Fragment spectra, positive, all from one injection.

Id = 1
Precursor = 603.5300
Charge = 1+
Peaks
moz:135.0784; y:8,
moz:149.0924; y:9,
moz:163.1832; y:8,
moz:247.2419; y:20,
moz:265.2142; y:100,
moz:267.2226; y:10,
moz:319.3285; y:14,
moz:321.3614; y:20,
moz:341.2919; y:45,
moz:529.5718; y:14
Ion formula C39H71O4+; adduct and structure open. This scan alone may not settle the call. tR 86.0 min.

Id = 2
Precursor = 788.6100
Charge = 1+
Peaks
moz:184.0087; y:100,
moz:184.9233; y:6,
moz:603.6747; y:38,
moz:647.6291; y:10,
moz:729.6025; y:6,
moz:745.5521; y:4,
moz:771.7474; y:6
Ion formula probably C44H87NO8P+. This scan alone may not settle the call. tR 84.1 min.

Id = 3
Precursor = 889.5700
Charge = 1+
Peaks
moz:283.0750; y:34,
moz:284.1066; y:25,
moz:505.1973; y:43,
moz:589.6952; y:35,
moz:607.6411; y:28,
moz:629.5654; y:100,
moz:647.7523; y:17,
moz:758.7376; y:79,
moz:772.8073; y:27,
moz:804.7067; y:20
Ion formula probably C47H84O13P+. What was isolated is the M+2 isotope of that ion. tR 85.8 min.

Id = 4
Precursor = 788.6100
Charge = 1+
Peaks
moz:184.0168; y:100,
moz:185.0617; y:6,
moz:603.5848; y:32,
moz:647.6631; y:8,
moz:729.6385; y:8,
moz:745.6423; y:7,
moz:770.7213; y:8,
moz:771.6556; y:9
Ion formula probably C44H87NO8P+. This scan alone may not settle the call. tR 86.3 min.

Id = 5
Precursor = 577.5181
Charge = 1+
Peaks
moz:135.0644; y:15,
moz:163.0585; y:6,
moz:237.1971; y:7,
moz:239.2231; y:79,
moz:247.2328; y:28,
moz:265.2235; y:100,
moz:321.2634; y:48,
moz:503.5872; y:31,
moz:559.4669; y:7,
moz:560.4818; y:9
Ion formula C37H69O4+; adduct and structure open. This scan alone may not settle the call. Some main peaks are unassigned, so the spectrum may be mixed. tR 85.5 min.

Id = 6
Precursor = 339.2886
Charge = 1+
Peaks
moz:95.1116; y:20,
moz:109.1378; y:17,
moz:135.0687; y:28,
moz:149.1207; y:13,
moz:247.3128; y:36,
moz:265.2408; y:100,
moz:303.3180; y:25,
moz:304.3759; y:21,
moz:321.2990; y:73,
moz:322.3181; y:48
Ion formula C21H39O3+; adduct and structure open. This scan alone may not settle the call. Some main peaks are unassigned, so the spectrum may be mixed. tR 85.6 min.

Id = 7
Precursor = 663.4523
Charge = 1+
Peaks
moz:439.2025; y:22; assignment:C26H32O4P+,
moz:495.2645; y:100; assignment:C30H40O4P+,
moz:551.3275; y:57; assignment:C34H48O4P+,
moz:607.3904; y:15; assignment:C38H56O4P+ (loss of C4H8)
[M+H]+ of C42H63O4P; probably Tris(2,4-di-tert-butylphenyl)phosphate, CC(C)(C)c1ccc(OP(=O)(Oc2ccc(C(C)(C)C)cc2C(C)(C)C)Oc2ccc(C(C)(C)C)cc2C(C)(C)C)c(C(C)(C)C)c1 or a near isomer. Class: Organic phosphoric acids and derivatives. Estimated probability 0.75. tR 86.3 min.
Ranked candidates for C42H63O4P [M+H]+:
Tris(2,4-di-tert-butylphenyl)phosphate, CC(C)(C)c1ccc(OP(=O)(Oc2ccc(C(C)(C)C)cc2C(C)(C)C)Oc2ccc(C(C)(C)C)cc2C(C)(C)C)c(C(C)(C)C)c1 (0.43)
tris(3,5-ditert-butylphenyl) phosphate, CC(C)(C)c1cc(OP(=O)(Oc2cc(C(C)(C)C)cc(C(C)(C)C)c2)Oc2cc(C(C)(C)C)cc(C(C)(C)C)c2)cc(C(C)(C)C)c1 (0.04)
something else (0.53)

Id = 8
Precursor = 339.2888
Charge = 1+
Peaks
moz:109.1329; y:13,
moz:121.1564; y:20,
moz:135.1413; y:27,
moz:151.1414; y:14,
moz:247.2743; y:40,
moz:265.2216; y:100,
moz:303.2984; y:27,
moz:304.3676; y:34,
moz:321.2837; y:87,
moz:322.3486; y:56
Ion formula C21H39O3+; adduct and structure open. This scan alone may not settle the call. Some main peaks are unassigned, so the spectrum may be mixed. tR 83.5 min.

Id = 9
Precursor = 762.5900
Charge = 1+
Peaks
moz:184.0160; y:100; assignment:C7H7NO3P+,
moz:185.0365; y:29; assignment:C8H10O3P+,
moz:186.1112; y:5,
moz:577.6469; y:20,
moz:621.7026; y:5
Ion formula probably C44H81N3O5P+. This ion alone may not settle the call. Estimated probability 0.57. tR 86.1 min.

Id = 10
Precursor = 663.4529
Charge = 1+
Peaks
moz:439.2028; y:18; assignment:C26H32O4P+,
moz:495.2649; y:100; assignment:C30H40O4P+,
moz:551.3281; y:53; assignment:C34H48O4P+,
moz:607.3904; y:12; assignment:C38H56O4P+ (loss of C4H8)
[M+H]+ of C42H63O4P; probably Tris(2,4-di-tert-butylphenyl)phosphate, CC(C)(C)c1ccc(OP(=O)(Oc2ccc(C(C)(C)C)cc2C(C)(C)C)Oc2ccc(C(C)(C)C)cc2C(C)(C)C)c(C(C)(C)C)c1 or a near isomer. Class: Organic phosphoric acids and derivatives. Estimated probability 0.75. tR 85.2 min.
Ranked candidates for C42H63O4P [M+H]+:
Tris(2,4-di-tert-butylphenyl)phosphate, CC(C)(C)c1ccc(OP(=O)(Oc2ccc(C(C)(C)C)cc2C(C)(C)C)Oc2ccc(C(C)(C)C)cc2C(C)(C)C)c(C(C)(C)C)c1 (0.43)
tris(3,5-ditert-butylphenyl) phosphate, CC(C)(C)c1cc(OP(=O)(Oc2cc(C(C)(C)C)cc(C(C)(C)C)c2)Oc2cc(C(C)(C)C)cc(C(C)(C)C)c2)cc(C(C)(C)C)c1 (0.04)
something else (0.53)

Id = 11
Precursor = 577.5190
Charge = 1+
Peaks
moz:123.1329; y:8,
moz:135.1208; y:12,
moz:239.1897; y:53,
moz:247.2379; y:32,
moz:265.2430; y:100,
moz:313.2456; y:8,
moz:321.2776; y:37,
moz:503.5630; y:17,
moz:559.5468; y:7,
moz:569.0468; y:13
Ion formula probably C37H69O4+. Some main peaks are unassigned, so the spectrum may be mixed. tR 84.4 min.

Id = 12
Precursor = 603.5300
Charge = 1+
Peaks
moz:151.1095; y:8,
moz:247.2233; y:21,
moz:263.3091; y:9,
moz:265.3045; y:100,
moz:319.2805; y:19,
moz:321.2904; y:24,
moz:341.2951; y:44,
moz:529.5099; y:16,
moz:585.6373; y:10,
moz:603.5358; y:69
Ion formula C39H71O4+; adduct and structure open. This scan alone may not settle the call. Some main peaks are unassigned, so the spectrum may be mixed. tR 85.0 min.

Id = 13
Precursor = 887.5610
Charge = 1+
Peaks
moz:282.9875; y:94,
moz:341.2780; y:5,
moz:603.4840; y:5; assignment:C34H67O8+,
moz:605.5555; y:33,
moz:627.6433; y:100,
moz:770.7375; y:4
Likely the lipid PI 38:4 (C47H83O13P, [M+H]+). This scan alone may not settle the call. Estimated probability 0.73. tR 84.6 min.

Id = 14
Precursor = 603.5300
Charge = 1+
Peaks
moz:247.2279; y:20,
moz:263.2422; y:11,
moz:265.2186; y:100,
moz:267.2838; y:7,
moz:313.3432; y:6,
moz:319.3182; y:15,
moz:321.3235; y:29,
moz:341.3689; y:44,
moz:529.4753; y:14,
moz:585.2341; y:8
Ion formula probably C39H71O4+. This scan alone may not settle the call. tR 83.9 min.

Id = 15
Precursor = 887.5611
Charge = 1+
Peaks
moz:269.2995; y:5,
moz:282.9989; y:94; assignment:C11H8O7P+,
moz:605.5772; y:42,
moz:627.6543; y:100,
moz:645.6876; y:5,
moz:869.5098; y:6
Ion formula probably C47H84O13P+. This scan alone may not settle the call. Estimated probability 0.70. tR 85.7 min.

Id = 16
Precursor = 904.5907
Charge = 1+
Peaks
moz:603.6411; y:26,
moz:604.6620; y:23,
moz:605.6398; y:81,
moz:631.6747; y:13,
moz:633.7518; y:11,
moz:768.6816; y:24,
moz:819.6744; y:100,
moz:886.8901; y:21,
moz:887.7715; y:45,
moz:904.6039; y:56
Ion formula probably C47H87NO13P+. Some main peaks are unassigned, so the spectrum may be mixed. tR 84.8 min.

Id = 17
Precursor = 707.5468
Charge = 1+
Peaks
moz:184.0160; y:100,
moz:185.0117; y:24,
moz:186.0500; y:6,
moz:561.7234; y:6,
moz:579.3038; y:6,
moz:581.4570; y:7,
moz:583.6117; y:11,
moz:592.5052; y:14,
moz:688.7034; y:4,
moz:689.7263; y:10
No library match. Candidate ion formulas, none certain: C41H76N2O5P+ 0.15. tR 84.3 min.

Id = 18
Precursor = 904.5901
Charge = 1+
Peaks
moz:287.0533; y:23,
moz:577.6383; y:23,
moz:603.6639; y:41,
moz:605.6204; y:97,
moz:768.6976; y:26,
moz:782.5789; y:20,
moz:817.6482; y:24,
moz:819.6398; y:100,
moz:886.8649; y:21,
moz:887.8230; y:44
Ion formula probably C47H87NO13P+. tR 85.9 min.

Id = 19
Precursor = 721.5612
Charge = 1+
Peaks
moz:184.0291; y:100; assignment:C8H9O3P+•,
moz:185.1207; y:21,
moz:580.6498; y:13,
moz:592.4478; y:7; assignment:C35H63NO4P+,
moz:595.3874; y:66,
moz:597.5862; y:17,
moz:606.4530; y:45,
moz:661.7219; y:16,
moz:703.3710; y:13,
moz:704.6215; y:7
A weak lead: SM 37:4;O2, C42H79N2O6P, [M+H-H2O]+. This scan alone may not settle the call. Estimated probability 0.66. tR 85.5 min.

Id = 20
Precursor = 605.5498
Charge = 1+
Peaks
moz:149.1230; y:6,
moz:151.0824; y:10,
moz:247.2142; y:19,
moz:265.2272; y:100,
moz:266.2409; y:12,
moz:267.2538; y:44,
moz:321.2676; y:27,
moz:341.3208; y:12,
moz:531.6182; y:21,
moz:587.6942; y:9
Ion formula C39H73O4+; adduct and structure open. This scan alone may not settle the call. Some main peaks are unassigned, so the spectrum may be mixed. tR 84.2 min.

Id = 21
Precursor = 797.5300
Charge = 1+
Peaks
moz:184.0706; y:5,
moz:441.2935; y:8,
moz:459.2523; y:100; assignment:C23H40O7P+,
moz:460.2042; y:5,
moz:524.5172; y:7,
moz:552.5925; y:5,
moz:663.4632; y:17,
moz:738.6450; y:6,
moz:779.5895; y:25,
moz:780.5673; y:4
Ion formula probably C42H79NaO10P+. tR 85.1 min.

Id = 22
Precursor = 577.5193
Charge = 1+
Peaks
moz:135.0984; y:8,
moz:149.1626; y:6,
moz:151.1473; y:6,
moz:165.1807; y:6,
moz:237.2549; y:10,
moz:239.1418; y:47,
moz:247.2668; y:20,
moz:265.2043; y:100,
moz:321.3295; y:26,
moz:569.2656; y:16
Ion formula C37H69O4+; adduct and structure open. This scan alone may not settle the call. tR 86.6 min.

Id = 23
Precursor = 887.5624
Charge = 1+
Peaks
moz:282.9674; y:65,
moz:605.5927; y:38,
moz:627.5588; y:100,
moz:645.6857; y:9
Ion formula probably C47H84O13P+. This scan alone may not settle the call. tR 83.6 min.

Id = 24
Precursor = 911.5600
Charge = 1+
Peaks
moz:283.0135; y:38,
moz:629.6048; y:22,
moz:649.5717; y:6; assignment:C39H78NaO5+,
moz:650.5812; y:8,
moz:651.5596; y:100,
moz:669.7303; y:7
A weak lead: PI 38:3, C47H85O13P, [M+Na]+. This scan alone may not settle the call. Estimated probability 0.66. tR 84.7 min.

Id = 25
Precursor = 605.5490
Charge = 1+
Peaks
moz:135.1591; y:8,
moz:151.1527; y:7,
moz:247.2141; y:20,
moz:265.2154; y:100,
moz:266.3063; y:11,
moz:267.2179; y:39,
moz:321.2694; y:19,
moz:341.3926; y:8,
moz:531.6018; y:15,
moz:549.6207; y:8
Ion formula probably C39H73O4+. tR 86.4 min.

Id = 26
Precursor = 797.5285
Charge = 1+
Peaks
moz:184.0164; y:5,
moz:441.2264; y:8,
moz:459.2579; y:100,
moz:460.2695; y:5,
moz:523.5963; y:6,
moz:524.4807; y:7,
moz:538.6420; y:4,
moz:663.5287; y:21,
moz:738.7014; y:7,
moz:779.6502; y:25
Ion formula probably C42H79NaO10P+. This scan alone may not settle the call. tR 84.0 min.

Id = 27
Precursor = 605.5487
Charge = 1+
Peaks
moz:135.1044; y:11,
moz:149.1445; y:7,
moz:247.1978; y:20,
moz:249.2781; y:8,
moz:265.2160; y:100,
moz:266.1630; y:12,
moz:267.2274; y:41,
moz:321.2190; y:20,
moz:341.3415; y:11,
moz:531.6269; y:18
Ion formula probably C39H73O4+. This scan alone may not settle the call. tR 85.3 min.

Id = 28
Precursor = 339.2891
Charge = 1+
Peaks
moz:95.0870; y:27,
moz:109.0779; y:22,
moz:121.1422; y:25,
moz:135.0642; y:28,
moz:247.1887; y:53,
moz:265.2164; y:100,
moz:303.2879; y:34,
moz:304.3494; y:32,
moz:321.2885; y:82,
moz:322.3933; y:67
Ion formula probably C21H39O3+. Some main peaks are unassigned, so the spectrum may be mixed. tR 84.5 min.

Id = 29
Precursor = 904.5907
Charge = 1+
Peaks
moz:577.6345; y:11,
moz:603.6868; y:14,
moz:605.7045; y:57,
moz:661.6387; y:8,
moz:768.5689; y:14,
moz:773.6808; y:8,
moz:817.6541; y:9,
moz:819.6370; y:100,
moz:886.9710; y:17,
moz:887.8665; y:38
Ion formula probably C47H87NO13P+. Some main peaks are unassigned, so the spectrum may be mixed. tR 83.8 min.

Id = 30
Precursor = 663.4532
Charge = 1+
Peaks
moz:439.2018; y:16; assignment:C26H32O4P+,
moz:495.2643; y:100; assignment:C30H40O4P+,
moz:551.3281; y:50; assignment:C34H48O4P+,
moz:607.3911; y:11; assignment:C38H56O4P+ (loss of C4H8)
[M+H]+ of C42H63O4P; probably Tris(2,4-di-tert-butylphenyl)phosphate, CC(C)(C)c1ccc(OP(=O)(Oc2ccc(C(C)(C)C)cc2C(C)(C)C)Oc2ccc(C(C)(C)C)cc2C(C)(C)C)c(C(C)(C)C)c1 or a near isomer. Class: Organic phosphoric acids and derivatives. Estimated probability 0.75. tR 84.1 min.
Ranked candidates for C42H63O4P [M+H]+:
Tris(2,4-di-tert-butylphenyl)phosphate, CC(C)(C)c1ccc(OP(=O)(Oc2ccc(C(C)(C)C)cc2C(C)(C)C)Oc2ccc(C(C)(C)C)cc2C(C)(C)C)c(C(C)(C)C)c1 (0.43)
tris(3,5-ditert-butylphenyl) phosphate, CC(C)(C)c1cc(OP(=O)(Oc2cc(C(C)(C)C)cc(C(C)(C)C)c2)Oc2cc(C(C)(C)C)cc(C(C)(C)C)c2)cc(C(C)(C)C)c1 (0.04)
something else (0.53)

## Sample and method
Sample origin: Homo sapiens
Mass spectrometer: LTQ Orbitrap Velos
Preparation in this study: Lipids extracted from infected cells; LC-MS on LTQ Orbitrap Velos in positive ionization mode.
This injection: method: lipidomics, positive ionization, LTQ Orbitrap Velos; time: 72 h post-infection; material: cells; dose: MOI 5; strain: 2B4; treatment: mock infection
Dataset: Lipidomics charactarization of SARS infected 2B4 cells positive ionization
Keywords: proteomics
Accession: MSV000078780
